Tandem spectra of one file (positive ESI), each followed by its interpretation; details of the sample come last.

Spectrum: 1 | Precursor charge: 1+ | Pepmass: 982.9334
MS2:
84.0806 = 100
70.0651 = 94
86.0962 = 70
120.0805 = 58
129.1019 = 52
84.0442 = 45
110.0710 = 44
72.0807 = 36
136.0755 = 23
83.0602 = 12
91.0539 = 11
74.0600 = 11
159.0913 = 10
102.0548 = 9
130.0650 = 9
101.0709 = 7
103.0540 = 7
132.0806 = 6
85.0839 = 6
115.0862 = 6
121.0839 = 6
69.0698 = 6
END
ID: Small ions: 159.0913 C10H11N2+, 136.0755 C8H10NO+, 132.0806 C9H10N+, 130.0650 C9H8N+, 129.1019 C6H13N2O+, 120.0805 C8H10N+, 115.0862 C5H11N2O+, 110.0710 C5H8N3+, 103.0540 C8H7+, 102.0548 C4H8NO2+, 101.0709 C4H9N2O+, 91.0539 C7H7+, 86.0962 C5H12N+, 84.0806 C5H10N+, 84.0442 C4H6NO+, 83.0602 C4H7N2+, 74.0600 C3H8NO+, 72.0807 C4H10N+, 70.0651 C4H8N+, 69.0698 C5H9+. Commonly read as 136.0755 (tyrosine immonium), 120.0805 (phenylalanine immonium), 110.0710 (histidine immonium), though other structures fit. Formula: undetermined. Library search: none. Observed at 5.9 min.

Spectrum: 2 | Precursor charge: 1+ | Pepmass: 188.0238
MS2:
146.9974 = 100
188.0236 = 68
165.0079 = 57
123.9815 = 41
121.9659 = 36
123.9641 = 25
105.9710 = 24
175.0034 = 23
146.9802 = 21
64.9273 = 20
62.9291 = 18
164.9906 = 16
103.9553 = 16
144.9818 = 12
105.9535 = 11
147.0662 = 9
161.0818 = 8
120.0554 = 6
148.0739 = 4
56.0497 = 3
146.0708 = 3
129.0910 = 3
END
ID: Probably not a sample metabolite as such: iron adduct ion, FeC5H12N2O2+. Observed at 5.4 min.

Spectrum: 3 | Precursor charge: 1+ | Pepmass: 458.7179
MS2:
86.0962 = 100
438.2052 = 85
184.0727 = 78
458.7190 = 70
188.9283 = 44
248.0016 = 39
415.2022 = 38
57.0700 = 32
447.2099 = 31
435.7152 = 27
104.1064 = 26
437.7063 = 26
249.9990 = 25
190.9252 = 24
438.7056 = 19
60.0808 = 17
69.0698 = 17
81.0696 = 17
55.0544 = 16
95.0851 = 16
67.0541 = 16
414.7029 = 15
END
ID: Small ions: 104.1064 C5H14NO+, 95.0851 C7H11+, 86.0962 C5H12N+, 81.0696 C6H9+, 69.0698 C5H9+, 67.0541 C5H7+, 60.0808 C3H10N+, 57.0700 C4H9+, 55.0544 C4H7+. Commonly read as 104.1064 (choline), though other structures fit. Formula: undetermined. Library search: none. Observed at 5.7 min.

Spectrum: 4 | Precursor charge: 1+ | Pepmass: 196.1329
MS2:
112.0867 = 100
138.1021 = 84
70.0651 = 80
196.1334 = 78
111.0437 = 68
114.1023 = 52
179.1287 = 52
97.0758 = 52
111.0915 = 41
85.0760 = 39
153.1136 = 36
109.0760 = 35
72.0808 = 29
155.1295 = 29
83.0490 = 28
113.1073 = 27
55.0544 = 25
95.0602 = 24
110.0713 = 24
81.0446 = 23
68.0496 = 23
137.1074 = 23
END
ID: Best ion formula, uncertain: C11H18NO2+. Observed at 5.2 min.

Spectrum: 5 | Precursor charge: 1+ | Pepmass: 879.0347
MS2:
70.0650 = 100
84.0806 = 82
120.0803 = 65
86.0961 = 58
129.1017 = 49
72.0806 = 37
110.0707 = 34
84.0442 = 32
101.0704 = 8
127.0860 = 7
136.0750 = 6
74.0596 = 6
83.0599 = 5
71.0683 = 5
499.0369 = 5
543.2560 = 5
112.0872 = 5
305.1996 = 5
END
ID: Small ions: 136.0750 C8H10NO+, 129.1017 C6H13N2O+, 127.0860 C6H11N2O+, 120.0803 C8H10N+, 110.0707 C5H8N3+, 101.0704 C4H9N2O+, 86.0961 C5H12N+, 84.0806 C5H10N+, 84.0442 C4H6NO+, 83.0599 C4H7N2+, 74.0596 C3H8NO+, 72.0806 C4H10N+, 70.0650 C4H8N+. Commonly read as 120.0803 (phenylalanine immonium), 110.0707 (histidine immonium), 86.0961 (leucine or isoleucine immonium), though other structures fit. Formula: undetermined. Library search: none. Observed at 6.1 min.

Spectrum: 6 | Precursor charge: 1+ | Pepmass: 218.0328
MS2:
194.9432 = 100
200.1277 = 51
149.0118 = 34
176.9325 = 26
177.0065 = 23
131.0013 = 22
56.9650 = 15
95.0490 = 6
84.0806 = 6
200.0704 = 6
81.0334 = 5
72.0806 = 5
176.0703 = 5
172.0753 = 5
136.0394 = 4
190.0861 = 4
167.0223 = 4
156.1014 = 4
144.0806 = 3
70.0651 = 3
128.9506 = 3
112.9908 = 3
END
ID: Small ions: 81.0334 C5H5O+. Formula: undetermined. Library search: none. Observed at 7.2 min.

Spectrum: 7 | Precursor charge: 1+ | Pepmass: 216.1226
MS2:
216.1221 = 100 = precursor
133.9266 = 36
151.9374 = 34
198.1486 = 32
198.1125 = 31 = C10H16NO3+ (loss of H2O)
192.9480 = 26
84.0806 = 24 = C5H10N+
81.0334 = 21 = C5H5O+
86.0963 = 21 = C5H12N+
126.0912 = 18 = C7H12NO+ (loss of C3H6O3)
188.0910 = 18 = C8H14NO4+ (loss of C2H4)
72.0808 = 17 = C4H10N+
128.0705 = 15 = C6H10NO2+ (loss of C4H8O2)
70.0650 = 14 = C4H8N+
170.1173 = 13 = C9H16NO2+ (loss of CH2O2)
92.9000 = 12
71.0490 = 12 = C4H7O+
162.9445 = 10
121.0644 = 9 = C8H9O+ (loss of C2H9NO3)
67.0542 = 9 = C5H7+
55.9345 = 8
174.9536 = 8
END
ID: Best ion formula, uncertain: C10H18NO4+. Observed at 6.8 min.

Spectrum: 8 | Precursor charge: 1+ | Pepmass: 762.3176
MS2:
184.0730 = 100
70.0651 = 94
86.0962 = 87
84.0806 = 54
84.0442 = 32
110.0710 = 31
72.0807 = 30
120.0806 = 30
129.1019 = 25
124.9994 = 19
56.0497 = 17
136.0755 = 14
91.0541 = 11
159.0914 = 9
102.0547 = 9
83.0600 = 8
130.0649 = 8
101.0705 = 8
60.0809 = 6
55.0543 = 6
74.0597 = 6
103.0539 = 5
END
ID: Small ions: 159.0914 C10H11N2+, 136.0755 C8H10NO+, 130.0649 C9H8N+, 129.1019 C6H13N2O+, 120.0806 C8H10N+, 110.0710 C5H8N3+, 103.0539 C8H7+, 102.0547 C4H8NO2+, 101.0705 C4H9N2O+, 91.0541 C7H7+, 86.0962 C5H12N+, 84.0806 C5H10N+, 84.0442 C4H6NO+, 83.0600 C4H7N2+, 74.0597 C3H8NO+, 72.0807 C4H10N+, 70.0651 C4H8N+, 60.0809 C3H10N+, 56.0497 C3H6N+, 55.0543 C4H7+. Commonly read as 120.0806 (phenylalanine immonium), 110.0710 (histidine immonium), 84.0806 (lysine or pipecolate immonium), though other structures fit. Formula: undetermined. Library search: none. Observed at 5.8 min.

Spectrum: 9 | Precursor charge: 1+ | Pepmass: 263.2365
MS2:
198.9685 = 100
221.9843 = 69
263.2365 = 48 = precursor
81.0697 = 35 = C6H9+
95.0854 = 34 = C7H11+
67.0542 = 25 = C5H7+
245.2252 = 19 = C18H29+ (loss of H2O)
79.0540 = 18 = C6H7+
91.0540 = 17 = C7H7+
216.9789 = 15
93.0696 = 14 = C7H9+
109.1010 = 14 = C8H13+
133.1009 = 14 = C10H13+
105.0697 = 11 = C8H9+
55.0544 = 10 = C4H7+
119.0853 = 10 = C9H11+
70.0651 = 9
86.0961 = 9
121.1007 = 6 = C9H13+
97.0643 = 5 = C6H9O+
161.1317 = 5 = C12H17+
57.0700 = 5 = C4H9+
END
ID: Composition C18H31O+; not identified further. Observed at 6.0 min.

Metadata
Source: Mus musculus
MS platform: Q Exactive
Study design: Mouse stomach tissue and stomach content were profiled by untargeted LC-MS/MS to map the gut metabolome in Chagas disease. Infected and uninfected mice were sampled at two time points (12 and 89 days).
Method: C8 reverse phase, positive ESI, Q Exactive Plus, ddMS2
Health: Chagas disease (infected)
Time: 12 days
Stomach position: left
Material: stomach tissue
Study: Mice GIMap Stomach Positive
MassIVE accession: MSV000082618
